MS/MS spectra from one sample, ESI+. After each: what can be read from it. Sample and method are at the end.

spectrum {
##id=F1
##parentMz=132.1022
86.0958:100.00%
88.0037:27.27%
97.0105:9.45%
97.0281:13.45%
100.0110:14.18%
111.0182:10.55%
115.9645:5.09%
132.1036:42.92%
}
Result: [M+H]+ of C6H13NO2; a weak lead is Leucine, CC(C)CC(N)C(=O)O or something close to it. Class: Carboxylic acids and derivatives. A better scan would help confirm this. Confidence 0.58. RT = 723 s.
Chance of each structure for C6H13NO2 [M+H]+: 0.58 Leucine, CC(C)CC(N)C(=O)O | 0.08 Isoleucine, CCC(C)C(N)C(=O)O | 0.34 none of these
Peak formulas, by exact mass: 86.0958 C5H12N+ (CH2O2 lost) | 132.1036 C6H14NO2+ (precursor)

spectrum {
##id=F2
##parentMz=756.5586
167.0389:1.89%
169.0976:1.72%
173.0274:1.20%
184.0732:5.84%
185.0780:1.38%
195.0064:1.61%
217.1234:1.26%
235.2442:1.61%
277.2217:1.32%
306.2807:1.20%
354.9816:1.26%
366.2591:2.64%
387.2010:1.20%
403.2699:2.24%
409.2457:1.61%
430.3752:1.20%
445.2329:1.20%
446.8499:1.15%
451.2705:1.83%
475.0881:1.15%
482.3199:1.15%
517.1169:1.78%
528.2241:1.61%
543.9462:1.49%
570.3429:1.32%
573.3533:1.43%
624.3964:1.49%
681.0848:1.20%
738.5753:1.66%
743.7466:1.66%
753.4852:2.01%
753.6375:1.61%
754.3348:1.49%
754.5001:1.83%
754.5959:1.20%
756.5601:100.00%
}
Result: Tentative composition C42H79NO8P+. A better scan would help confirm this. RT = 707 s

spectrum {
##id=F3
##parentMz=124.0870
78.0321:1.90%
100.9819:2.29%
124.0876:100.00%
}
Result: Tentative composition C6H10N3+. A better scan would help confirm this. RT = 717 s

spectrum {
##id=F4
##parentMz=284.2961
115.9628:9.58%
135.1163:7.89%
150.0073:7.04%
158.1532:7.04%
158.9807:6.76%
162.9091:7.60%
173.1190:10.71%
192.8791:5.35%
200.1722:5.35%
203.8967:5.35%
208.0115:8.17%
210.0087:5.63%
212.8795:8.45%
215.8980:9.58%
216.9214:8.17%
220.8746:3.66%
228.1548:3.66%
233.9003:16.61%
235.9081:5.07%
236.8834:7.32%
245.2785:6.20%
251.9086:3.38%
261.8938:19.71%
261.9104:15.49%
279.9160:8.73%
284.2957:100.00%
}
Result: Tentative composition C18H38NO+. A better scan would help confirm this. RT = 692 s

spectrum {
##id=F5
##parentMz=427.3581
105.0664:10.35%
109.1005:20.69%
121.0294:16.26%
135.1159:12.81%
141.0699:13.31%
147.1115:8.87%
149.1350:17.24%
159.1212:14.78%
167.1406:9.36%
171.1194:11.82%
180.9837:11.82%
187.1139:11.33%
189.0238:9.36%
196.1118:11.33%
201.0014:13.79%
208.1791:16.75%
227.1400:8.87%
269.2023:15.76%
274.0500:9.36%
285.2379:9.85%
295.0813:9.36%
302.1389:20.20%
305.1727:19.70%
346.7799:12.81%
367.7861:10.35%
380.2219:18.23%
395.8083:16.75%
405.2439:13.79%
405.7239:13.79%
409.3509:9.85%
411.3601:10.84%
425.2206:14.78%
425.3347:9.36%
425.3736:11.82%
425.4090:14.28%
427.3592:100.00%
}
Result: Tentative composition C29H47O2+. Some main peaks are unassigned, so the spectrum may be mixed. RT = 693 s

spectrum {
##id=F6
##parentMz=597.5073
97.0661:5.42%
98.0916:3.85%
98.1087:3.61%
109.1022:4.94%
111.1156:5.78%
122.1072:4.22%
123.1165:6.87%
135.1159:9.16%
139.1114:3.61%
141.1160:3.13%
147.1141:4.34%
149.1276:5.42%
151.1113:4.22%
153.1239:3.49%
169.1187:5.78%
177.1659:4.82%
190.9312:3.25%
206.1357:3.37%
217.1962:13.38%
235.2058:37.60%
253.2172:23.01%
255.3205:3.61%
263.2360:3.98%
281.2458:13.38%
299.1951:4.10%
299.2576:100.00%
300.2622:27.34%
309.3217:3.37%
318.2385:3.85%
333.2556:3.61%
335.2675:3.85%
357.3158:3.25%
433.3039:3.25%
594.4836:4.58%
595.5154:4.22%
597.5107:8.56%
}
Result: Tentative composition C36H69O6+. Confidence 0.81. RT = 697 s.
Peak formulas, by exact mass: 97.0661 C6H9O+ | 109.1022 C8H13+ | 111.1156 C8H15+ | 123.1165 C9H15+ | 135.1159 C10H15+ | 151.1113 C10H15O+ | 217.1962 C16H25+ | 235.2058 C16H27O+ | 253.2172 C16H29O2+ | 281.2458 C18H33O2+ | 299.2576 C18H35O3+ | 597.5107 C36H69O6+ (precursor)

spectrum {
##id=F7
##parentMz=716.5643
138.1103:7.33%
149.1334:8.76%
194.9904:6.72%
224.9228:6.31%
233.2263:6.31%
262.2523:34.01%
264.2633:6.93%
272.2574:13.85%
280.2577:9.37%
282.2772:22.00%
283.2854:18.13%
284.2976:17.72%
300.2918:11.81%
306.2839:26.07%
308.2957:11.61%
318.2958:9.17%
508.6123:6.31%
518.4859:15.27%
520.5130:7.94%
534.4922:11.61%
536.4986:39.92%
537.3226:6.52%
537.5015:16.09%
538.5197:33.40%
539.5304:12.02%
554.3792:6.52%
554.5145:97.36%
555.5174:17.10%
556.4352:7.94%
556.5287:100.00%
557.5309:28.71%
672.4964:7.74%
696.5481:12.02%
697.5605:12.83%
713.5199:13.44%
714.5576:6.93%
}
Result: Ion C40H78NO9+, likely [M+H]+ of C40H77NO9; structure open. A better scan would help confirm this. Confidence 0.72. RT = 723 s.
Peak formulas, by exact mass: 149.1334 C11H17+ | 233.2263 C17H29+ | 262.2523 C18H32N+ | 272.2574 C16H34NO2+ | 282.2772 C18H36NO+ | 284.2976 C18H38NO+ | 300.2918 C18H38NO2+ | 308.2957 C20H38NO+ | 520.5130 C34H66NO2+ | 534.4922 C34H64NO3+ | 536.4986 C34H66NO3+ | 538.5197 C34H68NO3+ | 554.5145 C34H68NO4+ | 556.5287 C34H70NO4+

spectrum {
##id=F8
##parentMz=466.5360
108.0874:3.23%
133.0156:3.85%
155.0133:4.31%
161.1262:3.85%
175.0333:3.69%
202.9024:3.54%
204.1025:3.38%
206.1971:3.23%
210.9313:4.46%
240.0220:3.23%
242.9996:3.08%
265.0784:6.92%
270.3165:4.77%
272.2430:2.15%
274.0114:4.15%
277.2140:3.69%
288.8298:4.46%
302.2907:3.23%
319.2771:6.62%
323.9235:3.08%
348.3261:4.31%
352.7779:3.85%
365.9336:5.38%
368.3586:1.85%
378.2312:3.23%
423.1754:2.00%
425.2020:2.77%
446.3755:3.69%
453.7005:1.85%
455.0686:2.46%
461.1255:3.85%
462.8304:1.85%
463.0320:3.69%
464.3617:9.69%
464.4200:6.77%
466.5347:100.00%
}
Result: Tentative composition C32H68N+. A better scan would help confirm this. RT = 710 s

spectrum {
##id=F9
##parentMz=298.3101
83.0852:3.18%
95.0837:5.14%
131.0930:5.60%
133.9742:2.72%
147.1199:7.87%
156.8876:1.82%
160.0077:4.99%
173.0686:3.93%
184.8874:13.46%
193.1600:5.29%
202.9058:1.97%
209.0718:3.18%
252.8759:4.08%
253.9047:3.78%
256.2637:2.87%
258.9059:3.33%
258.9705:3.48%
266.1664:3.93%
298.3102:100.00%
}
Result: Ion formula C19H40NO+; adduct and structure open. A better scan would help confirm this. RT = 711 s

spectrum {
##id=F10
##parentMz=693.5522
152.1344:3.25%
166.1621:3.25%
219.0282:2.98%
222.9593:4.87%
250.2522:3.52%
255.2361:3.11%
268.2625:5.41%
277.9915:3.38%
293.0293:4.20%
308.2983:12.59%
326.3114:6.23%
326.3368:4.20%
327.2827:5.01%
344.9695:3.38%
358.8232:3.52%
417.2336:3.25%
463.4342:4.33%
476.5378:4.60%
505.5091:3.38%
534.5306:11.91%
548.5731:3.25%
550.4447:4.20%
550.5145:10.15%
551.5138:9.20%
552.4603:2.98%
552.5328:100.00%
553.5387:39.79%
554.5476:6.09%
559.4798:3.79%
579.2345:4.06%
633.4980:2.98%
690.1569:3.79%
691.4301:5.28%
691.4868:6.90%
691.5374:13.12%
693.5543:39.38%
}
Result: Tentatively the lipid PE-Cer 35:0;O3 (C37H77N2O7P, [M+H]+). A better scan would help confirm this. Confidence 0.91. RT = 712 s.
Peak formulas, by exact mass: 268.2625 C17H34NO+ | 551.5138 C34H67N2O3+ | 552.5328 C35H70NO3+ | 693.5543 C37H78N2O7P+ (precursor)

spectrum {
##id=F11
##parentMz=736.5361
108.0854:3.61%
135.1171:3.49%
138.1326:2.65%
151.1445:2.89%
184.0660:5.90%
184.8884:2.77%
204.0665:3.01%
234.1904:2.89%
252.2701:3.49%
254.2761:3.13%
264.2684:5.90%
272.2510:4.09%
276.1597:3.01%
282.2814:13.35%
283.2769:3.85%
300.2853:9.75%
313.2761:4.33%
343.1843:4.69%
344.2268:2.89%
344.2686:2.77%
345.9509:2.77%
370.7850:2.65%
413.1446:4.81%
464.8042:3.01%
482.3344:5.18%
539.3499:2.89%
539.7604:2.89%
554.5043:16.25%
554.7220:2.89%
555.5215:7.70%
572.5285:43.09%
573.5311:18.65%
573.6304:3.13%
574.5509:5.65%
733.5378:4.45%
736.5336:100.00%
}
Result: Tentative composition C42H74NO9+. A better scan would help confirm this. Confidence 0.67. RT = 713 s.
Peak formulas, by exact mass: 135.1171 C10H15+ | 204.0665 C11H10NO3+ | 252.2701 C17H34N+ | 264.2684 C18H34N+ | 276.1597 C16H22NO3+ | 282.2814 C18H36NO+ | 482.3344 C23H48NO9+ | 572.5285 C34H70NO5+ | 574.5509 C38H72NO2+ | 736.5336 C42H74NO9+ (precursor)

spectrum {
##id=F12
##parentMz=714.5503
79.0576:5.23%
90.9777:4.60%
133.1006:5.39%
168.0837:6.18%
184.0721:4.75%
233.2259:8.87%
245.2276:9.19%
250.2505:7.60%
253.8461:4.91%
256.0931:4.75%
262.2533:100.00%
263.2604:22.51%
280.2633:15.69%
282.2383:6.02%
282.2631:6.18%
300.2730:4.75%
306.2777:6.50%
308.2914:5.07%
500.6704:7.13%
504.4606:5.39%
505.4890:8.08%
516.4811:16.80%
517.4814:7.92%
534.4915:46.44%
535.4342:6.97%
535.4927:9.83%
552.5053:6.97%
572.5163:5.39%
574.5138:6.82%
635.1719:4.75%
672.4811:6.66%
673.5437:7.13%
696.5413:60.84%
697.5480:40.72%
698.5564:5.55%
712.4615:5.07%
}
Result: Tentatively the lipid HexCer 34:2;O3 (C40H75NO9, [M+H]+). Confidence 0.58. RT = 711 s.
Peak formulas, by exact mass: 133.1006 C10H13+ | 233.2259 C17H29+ | 245.2276 C18H29+ | 250.2505 C17H32N+ | 262.2533 C18H32N+ | 280.2633 C18H34NO+ | 306.2777 C20H36NO+ | 308.2914 C20H38NO+ | 504.4606 C29H62NO5+ | 516.4811 C34H62NO2+ | 534.4915 C34H64NO3+ | 535.4342 C33H59O5+ | 574.5138 C37H68NO3+ | 696.5413 C40H74NO8+ (H2O lost)

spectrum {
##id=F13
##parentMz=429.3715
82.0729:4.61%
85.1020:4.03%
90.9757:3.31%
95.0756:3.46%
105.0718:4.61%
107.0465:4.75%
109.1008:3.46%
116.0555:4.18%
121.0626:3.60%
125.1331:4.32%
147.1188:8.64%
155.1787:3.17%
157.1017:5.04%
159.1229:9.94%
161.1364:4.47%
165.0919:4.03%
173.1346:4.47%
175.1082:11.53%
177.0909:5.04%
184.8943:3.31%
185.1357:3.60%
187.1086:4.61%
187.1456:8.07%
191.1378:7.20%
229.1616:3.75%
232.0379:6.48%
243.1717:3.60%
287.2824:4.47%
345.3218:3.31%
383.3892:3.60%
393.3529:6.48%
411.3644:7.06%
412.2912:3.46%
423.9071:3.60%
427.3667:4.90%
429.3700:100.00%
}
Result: Tentative composition C29H49O2+. RT = 706 s

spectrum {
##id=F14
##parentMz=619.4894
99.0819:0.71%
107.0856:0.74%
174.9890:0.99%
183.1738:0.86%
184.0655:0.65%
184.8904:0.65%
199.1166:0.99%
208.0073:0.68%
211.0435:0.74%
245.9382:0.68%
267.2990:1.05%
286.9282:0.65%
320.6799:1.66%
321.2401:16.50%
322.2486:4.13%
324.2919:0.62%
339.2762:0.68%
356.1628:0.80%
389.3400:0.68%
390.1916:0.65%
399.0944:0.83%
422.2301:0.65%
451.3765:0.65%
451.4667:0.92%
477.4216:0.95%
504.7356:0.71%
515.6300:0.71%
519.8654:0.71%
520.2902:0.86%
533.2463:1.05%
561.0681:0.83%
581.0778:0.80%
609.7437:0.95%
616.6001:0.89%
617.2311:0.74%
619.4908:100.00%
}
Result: Tentative composition C38H67O6+. A better scan would help confirm this. Confidence 0.81. RT = 694 s.
Peak formulas, by exact mass: 99.0819 C6H11O+ | 107.0856 C8H11+ | 183.1738 C12H23O+ | 321.2401 C20H33O3+ | 389.3400 C26H45O2+ | 619.4908 C38H67O6+ (precursor)

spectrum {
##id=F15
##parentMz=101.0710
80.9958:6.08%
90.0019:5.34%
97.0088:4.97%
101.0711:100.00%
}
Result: Tentative composition C4H9N2O+. A better scan would help confirm this. RT = 724 s

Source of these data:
Species: Mus musculus
Mass spectrometer: maXis
Strain: C57Bl/6
Treatment: normal chow diet
Antibiotics: none
Time: 6 months
Extract: ethanol-water (9:1)
Material: feces
Method: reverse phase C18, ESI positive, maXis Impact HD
Health: NASH, HCC
Dataset: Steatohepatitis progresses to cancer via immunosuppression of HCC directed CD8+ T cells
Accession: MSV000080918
